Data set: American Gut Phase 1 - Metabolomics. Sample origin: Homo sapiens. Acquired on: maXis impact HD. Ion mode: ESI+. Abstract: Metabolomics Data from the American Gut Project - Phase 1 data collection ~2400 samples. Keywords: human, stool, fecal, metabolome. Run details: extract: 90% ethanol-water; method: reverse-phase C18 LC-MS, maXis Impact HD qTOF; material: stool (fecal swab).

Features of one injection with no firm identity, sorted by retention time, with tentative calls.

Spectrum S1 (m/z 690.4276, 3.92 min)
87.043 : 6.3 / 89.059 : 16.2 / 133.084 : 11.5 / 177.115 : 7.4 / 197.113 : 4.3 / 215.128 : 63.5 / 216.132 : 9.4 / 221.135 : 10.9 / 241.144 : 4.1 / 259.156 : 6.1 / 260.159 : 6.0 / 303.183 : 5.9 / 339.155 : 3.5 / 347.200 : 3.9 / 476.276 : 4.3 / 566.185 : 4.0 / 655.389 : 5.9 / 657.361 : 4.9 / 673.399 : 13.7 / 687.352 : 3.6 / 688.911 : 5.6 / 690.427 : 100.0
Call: Ion C31H64NO15+, likely [M+NH4]+ of C31H60O15; structure open.
Peak formulas, by exact mass: 87.043 = C4H7O2+ | 89.059 = C4H9O2+ | 215.128 = C11H19O4+ | 241.144 = C13H21O4+ | 347.200 = C24H27O2+ | 655.389 = C31H59O14+ (H2O + NH3 lost) | 673.399 = C31H61O15+ (NH3 lost) | 690.427 = C31H64NO15+ precursor
Possible structures for C31H60O15 [M+NH4]+ (probability): O=C(O)CCCCCCCC(=O)OCCOCCOCCOCCOCCOCCOCCOCCOCCOCCOCCO (in silico), p=0.19 | not listed, p=0.81

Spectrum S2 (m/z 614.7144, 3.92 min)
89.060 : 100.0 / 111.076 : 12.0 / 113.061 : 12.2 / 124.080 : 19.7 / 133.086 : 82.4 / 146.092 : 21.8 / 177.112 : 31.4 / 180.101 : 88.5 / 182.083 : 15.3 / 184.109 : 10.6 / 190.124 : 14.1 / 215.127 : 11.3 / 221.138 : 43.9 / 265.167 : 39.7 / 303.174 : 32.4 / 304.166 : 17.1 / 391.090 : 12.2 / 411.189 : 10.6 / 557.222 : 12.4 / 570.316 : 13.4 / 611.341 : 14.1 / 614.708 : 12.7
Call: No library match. No confident formula. Low-mass fragments fit 146.092 C5H12N3O2+, 89.060 C4H9O2+. Commonly read as 89.060 (polyethylene glycol unit), though other structures fit.

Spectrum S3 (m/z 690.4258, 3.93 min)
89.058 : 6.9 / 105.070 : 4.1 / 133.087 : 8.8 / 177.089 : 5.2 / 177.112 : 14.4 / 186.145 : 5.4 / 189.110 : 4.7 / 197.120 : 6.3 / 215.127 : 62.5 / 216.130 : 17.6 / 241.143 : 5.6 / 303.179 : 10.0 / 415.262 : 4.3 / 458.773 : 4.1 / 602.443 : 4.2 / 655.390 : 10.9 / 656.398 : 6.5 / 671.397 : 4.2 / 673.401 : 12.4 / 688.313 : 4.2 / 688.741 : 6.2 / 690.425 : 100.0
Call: Ion C31H64NO15+, likely [M+NH4]+ of C31H60O15; structure open. This scan alone may not settle the call.
Peak formulas, by exact mass: 105.070 = C8H9+ | 197.120 = C14H15N+• | 215.127 = C11H19O4+ | 241.143 = C13H21O4+ | 303.179 = C15H27O6+ | 655.390 = C31H59O14+ (H2O + NH3 lost) | 673.401 = C31H61O15+ (NH3 lost) | 690.425 = C31H64NO15+ precursor
Possible structures for C31H60O15 [M+NH4]+ (probability): O=C(O)CCCCCCCC(=O)OCCOCCOCCOCCOCCOCCOCCOCCOCCOCCOCCO (in silico), p=0.16 | not listed, p=0.84

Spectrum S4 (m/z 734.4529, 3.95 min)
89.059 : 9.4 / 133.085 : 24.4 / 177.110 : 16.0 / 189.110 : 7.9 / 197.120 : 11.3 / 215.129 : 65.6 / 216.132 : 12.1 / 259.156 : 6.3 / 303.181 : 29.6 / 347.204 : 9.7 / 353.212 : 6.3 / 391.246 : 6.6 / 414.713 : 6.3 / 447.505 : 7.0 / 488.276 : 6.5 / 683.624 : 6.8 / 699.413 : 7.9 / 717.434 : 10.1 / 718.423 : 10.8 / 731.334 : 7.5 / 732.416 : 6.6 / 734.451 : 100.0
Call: Ion C33H68NO16+, likely [M+NH4]+ of C33H64O16; structure open. This scan alone may not settle the call.
Peak formulas, by exact mass: 89.059 = C4H9O2+ | 197.120 = C14H15N+• | 215.129 = C11H19O4+ | 303.181 = C15H27O6+ | 347.204 = C17H31O7+ | 353.212 = C23H29O3+ | 391.246 = C23H35O5+ | 699.413 = C33H63O15+ (H2O + NH3 lost) | 718.423 = C32H64NO16+ (CH4 lost) | 734.451 = C33H68NO16+ precursor
Possible structures for C33H64O16 [M+NH4]+ (probability): O=C(O)CCCCCCCC(=O)OCCOCCOCCOCCOCCOCCOCCOCCOCCOCCOCCOCCO (in silico), p=0.16 | not listed, p=0.84

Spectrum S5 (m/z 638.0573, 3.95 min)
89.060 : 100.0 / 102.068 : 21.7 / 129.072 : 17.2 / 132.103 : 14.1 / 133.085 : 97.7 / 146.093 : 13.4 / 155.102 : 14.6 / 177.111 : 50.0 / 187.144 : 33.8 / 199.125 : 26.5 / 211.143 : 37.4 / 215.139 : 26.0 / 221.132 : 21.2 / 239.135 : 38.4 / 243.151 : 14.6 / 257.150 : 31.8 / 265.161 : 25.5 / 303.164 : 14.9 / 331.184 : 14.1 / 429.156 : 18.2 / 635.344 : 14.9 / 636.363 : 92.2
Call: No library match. No confident formula. Low-mass fragments fit 132.103 C6H14NO2+, 89.060 C4H9O2+. Commonly read as 89.060 (polyethylene glycol unit), though other structures fit.

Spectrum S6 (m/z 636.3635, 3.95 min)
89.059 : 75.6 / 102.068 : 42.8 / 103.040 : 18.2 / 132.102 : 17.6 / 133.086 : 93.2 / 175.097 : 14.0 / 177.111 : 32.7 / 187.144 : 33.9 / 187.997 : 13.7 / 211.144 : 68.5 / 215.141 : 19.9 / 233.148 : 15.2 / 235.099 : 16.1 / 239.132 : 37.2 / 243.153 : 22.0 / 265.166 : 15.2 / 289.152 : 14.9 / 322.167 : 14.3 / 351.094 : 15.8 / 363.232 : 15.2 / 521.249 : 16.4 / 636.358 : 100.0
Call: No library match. No confident formula. Low-mass fragments fit 103.040 C4H7O3+, 89.059 C4H9O2+. Commonly read as 89.059 (polyethylene glycol unit), though other structures fit.

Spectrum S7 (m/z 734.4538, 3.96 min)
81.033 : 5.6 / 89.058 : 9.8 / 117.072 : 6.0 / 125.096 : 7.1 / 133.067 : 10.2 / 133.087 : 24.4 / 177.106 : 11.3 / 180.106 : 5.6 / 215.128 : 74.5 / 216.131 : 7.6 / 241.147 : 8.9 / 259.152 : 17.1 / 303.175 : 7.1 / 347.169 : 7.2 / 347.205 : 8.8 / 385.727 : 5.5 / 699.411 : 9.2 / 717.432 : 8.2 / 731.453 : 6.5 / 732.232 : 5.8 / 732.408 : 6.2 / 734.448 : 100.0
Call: The ion is C33H68NO16+. This scan alone may not settle the call.
Peak formulas, by exact mass: 81.033 = C5H5O+ | 125.096 = C8H13O+ | 215.128 = C11H19O4+ | 259.152 = C13H23O5+ | 303.175 = C22H23O+ | 347.169 = C16H27O8+ | 347.205 = C17H31O7+ | 699.411 = C33H63O15+ (H2O + NH3 lost) | 734.448 = C33H68NO16+ precursor

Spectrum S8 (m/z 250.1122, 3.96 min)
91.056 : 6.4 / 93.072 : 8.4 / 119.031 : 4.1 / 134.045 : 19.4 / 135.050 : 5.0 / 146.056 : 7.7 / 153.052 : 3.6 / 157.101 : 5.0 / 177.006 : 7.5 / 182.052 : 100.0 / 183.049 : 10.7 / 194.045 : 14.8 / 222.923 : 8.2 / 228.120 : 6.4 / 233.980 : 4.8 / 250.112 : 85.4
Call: The ion is C11H16N5S+. This scan alone may not settle the call. Some main peaks are unassigned, so the spectrum may be mixed.

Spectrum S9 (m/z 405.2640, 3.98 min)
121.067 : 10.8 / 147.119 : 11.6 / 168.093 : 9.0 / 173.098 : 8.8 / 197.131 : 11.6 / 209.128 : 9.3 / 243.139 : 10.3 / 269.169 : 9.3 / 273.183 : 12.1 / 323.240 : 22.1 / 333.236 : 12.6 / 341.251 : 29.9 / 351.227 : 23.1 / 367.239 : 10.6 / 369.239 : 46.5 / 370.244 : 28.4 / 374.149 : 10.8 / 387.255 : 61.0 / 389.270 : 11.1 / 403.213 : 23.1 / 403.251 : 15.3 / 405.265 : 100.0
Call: The ion is C24H37O5+.

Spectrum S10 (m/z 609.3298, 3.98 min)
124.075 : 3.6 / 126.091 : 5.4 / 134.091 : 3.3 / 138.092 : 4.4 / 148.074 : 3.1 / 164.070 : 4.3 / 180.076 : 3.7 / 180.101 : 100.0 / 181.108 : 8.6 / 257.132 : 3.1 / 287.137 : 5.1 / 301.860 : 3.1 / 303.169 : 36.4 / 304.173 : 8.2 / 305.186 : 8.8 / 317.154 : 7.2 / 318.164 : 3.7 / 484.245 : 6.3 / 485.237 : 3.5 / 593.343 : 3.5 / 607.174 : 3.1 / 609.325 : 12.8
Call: Ion C33H45N4O7+, likely [M+H]+ of C33H44N4O7; structure open. Class: Tetrapyrroles and derivatives.
Peak formulas, by exact mass: 126.091 = C7H12NO+ | 138.092 = C8H12NO+ | 164.070 = C9H10NO2+ | 180.101 = C10H14NO2+ | 181.108 = C8H13N4O+ | 287.137 = C16H19N2O3+ | 303.169 = C17H23N2O3+ | 305.186 = C17H25N2O3+ | 317.154 = C22H21O2+ | 609.325 = C33H45N4O7+ precursor
Possible structures for C33H44N4O7 [M+H]+ (probability): CCC1=C(C)C(Cc2[nH]c(Cc3[nH]c(CC4NC(=O)C(C)=C4CCO)c(C)c3CCC(=O)O)c(CCC(=O)O)c2C)NC1=O, p=0.30 | CC=C1C(=O)NC(Cc2[nH]c(Cc3[nH]c(=CC4NC(=O)C(C)C4CC)c(=CO)c3CCC(=O)O)c(CCC(=O)O)c2C)C1C, p=0.04 | CCC1C(=O)NC(Cc2[nH]c(Cc3[nH]c(C=C4NC(=O)C(C)C4CC)c(C)c3CCC(=O)O)c(CCC(=O)O)c2C)C1=CO, p=0.04 | not listed, p=0.62

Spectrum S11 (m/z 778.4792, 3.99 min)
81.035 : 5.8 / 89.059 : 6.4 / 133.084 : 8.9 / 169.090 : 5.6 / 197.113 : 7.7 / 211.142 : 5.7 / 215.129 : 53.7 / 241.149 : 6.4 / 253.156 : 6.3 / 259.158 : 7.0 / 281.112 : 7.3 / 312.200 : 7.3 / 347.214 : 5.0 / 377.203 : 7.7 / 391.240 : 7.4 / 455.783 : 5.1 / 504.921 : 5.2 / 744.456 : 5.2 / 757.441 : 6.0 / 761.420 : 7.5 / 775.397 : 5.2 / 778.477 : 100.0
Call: The ion is C35H72NO17+. This scan alone may not settle the call.
Peak formulas, by exact mass: 89.059 = C4H9O2+ | 215.129 = C14H17NO+• | 259.158 = C16H21NO2+• | 312.200 = C13H30NO7+ | 391.240 = C30H31+ | 778.477 = C35H72NO17+ precursor

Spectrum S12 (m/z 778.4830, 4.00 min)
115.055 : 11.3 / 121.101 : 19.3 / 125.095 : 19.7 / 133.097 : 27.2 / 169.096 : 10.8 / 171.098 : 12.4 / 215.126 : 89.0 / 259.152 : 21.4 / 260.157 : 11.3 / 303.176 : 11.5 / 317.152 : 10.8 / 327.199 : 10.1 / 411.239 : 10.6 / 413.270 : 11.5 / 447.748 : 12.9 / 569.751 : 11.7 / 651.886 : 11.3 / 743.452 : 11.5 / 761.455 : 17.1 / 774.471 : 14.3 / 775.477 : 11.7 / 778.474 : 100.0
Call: Ion formula probably C35H72NO17+. This scan alone may not settle the call.

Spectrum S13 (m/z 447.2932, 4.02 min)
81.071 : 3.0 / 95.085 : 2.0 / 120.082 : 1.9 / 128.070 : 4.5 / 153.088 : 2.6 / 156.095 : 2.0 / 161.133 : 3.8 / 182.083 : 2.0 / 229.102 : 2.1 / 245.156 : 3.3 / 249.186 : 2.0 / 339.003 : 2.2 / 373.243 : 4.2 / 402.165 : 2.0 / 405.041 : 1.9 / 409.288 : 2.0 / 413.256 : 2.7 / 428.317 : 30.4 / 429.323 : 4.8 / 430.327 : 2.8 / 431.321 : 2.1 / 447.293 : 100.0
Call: Ion formula probably C21H44NaO8+. This ion alone may not settle the call.

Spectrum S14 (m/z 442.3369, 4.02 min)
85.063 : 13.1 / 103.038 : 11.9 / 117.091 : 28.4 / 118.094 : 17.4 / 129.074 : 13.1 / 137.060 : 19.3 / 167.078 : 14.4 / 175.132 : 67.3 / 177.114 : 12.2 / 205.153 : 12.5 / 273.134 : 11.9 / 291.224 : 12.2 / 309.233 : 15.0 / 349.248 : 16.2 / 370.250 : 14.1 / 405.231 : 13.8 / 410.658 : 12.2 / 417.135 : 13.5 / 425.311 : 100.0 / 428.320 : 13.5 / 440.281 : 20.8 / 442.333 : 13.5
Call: Ion formula probably C21H48NO8+. This scan alone may not settle the call.

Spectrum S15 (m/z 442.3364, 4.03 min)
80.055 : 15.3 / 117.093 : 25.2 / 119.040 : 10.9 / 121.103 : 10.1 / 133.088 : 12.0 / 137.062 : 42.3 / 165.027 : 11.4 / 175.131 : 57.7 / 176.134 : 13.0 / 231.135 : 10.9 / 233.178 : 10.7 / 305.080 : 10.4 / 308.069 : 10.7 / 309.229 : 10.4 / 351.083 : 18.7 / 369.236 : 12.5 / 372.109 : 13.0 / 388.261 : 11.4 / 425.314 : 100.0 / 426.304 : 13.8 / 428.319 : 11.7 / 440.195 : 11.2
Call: Ion formula probably C21H48NO8+. This scan alone may not settle the call. Some main peaks are unassigned, so the spectrum may be mixed.

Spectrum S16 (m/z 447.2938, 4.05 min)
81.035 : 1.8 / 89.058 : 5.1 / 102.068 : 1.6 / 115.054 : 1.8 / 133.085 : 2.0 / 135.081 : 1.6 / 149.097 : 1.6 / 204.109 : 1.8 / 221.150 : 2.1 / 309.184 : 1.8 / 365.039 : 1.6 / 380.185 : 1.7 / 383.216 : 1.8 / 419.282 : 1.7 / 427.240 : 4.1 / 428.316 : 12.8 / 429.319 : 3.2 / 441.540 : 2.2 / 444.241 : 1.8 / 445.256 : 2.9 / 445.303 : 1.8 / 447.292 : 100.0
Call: Ion formula probably C21H44NaO8+. This ion alone may not settle the call.

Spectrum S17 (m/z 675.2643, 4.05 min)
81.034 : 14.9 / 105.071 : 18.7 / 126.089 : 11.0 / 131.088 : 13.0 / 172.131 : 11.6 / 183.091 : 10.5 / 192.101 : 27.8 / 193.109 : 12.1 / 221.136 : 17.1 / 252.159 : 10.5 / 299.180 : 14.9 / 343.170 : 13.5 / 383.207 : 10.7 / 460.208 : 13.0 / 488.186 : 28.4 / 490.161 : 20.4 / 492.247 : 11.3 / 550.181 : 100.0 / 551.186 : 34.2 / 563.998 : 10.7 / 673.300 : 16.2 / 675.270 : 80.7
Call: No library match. No confident formula. Low-mass fragments fit 81.034 C5H5O+.

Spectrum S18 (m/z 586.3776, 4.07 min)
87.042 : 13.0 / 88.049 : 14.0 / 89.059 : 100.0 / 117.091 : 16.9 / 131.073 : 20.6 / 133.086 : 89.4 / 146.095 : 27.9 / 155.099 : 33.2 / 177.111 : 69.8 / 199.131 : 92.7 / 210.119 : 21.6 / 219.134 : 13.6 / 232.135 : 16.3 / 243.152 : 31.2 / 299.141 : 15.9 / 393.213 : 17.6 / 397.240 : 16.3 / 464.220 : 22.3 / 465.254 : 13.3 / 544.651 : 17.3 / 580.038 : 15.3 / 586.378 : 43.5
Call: Ion formula probably C27H56NO12+. This scan alone may not settle the call.

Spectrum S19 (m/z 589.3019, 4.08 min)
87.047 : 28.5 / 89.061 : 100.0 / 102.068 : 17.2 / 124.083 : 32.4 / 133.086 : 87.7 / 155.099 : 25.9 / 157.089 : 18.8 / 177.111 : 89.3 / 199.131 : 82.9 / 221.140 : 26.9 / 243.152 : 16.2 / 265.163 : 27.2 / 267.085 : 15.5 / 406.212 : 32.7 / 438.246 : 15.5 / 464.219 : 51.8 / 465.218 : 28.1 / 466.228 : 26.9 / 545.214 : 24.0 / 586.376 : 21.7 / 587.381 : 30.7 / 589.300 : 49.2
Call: Ion C33H41N4O6+, likely [M+H]+ of C33H40N4O6; structure open. Class: Tetrapyrroles and derivatives. This scan alone may not settle the call.
Peak formulas, by exact mass: 157.089 = C11H11N+• | 265.163 = C12H25O6+ | 267.085 = C13H15O6+ | 406.212 = C24H28N3O3+ | 438.246 = C21H34N4O6+• | 465.218 = C30H29N2O3+ | 589.300 = C33H41N4O6+ precursor

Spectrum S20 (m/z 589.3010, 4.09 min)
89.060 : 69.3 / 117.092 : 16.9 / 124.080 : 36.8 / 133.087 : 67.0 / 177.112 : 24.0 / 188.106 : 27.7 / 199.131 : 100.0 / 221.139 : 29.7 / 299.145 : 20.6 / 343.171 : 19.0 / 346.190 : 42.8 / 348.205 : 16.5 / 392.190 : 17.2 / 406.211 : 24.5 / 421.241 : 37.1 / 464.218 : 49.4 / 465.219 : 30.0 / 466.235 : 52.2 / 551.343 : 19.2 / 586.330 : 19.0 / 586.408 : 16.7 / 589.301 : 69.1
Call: Ion formula probably C33H41N4O6+. Class: Tetrapyrroles and derivatives.
Peak formulas, by exact mass: 117.092 = C6H13O2+ | 188.106 = C12H14NO+ | 343.171 = C15H25N3O6+• | 346.190 = C22H24N3O+ | 348.205 = C22H26N3O+ | 406.211 = C24H28N3O3+ | 421.241 = C30H31NO+• | 464.218 = C26H30N3O5+ | 465.219 = C30H29N2O3+ | 589.301 = C33H41N4O6+ precursor
Possible structures for C33H40N4O6 [M+H]+ (probability): C=CC1=C(C)C(CC2=NC(=Cc3[nH]c(CC4NC(=O)C(C)=C4CC)c(C)c3CCC(=O)O)C(CCC(=O)O)=C2C)NC1=O, p=0.38 | not listed, p=0.62

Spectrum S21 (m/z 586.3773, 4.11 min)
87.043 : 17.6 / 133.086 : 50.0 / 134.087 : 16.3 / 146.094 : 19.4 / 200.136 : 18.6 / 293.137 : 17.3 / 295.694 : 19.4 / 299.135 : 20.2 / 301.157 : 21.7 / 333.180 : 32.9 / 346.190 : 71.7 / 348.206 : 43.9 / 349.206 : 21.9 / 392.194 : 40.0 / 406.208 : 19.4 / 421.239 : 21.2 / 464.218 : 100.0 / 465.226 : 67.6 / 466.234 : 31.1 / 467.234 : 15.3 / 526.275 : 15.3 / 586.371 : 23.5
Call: Ion formula probably C27H56NO12+. This scan alone may not settle the call.

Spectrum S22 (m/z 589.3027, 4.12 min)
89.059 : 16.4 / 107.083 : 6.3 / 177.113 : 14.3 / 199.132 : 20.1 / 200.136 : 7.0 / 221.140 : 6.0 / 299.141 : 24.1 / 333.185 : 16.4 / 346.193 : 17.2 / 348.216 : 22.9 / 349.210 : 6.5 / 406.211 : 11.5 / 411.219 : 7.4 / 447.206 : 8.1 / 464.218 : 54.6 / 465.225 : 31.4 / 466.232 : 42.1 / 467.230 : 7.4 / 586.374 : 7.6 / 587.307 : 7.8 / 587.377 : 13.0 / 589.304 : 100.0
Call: Ion C33H41N4O6+, likely [M+H]+ of C33H40N4O6; structure open. Class: Tetrapyrroles and derivatives. This scan alone may not settle the call.
Peak formulas, by exact mass: 199.132 = C11H19O3+ | 333.185 = C23H25O2+ | 348.216 = C20H30NO4+ | 349.210 = C19H29N2O4+ | 406.211 = C24H28N3O3+ | 411.219 = C26H27N4O+ | 447.206 = C30H27N2O2+ | 464.218 = C26H30N3O5+ | 465.225 = C28H33O6+ | 466.232 = C26H32N3O5+ | 589.304 = C33H41N4O6+ precursor
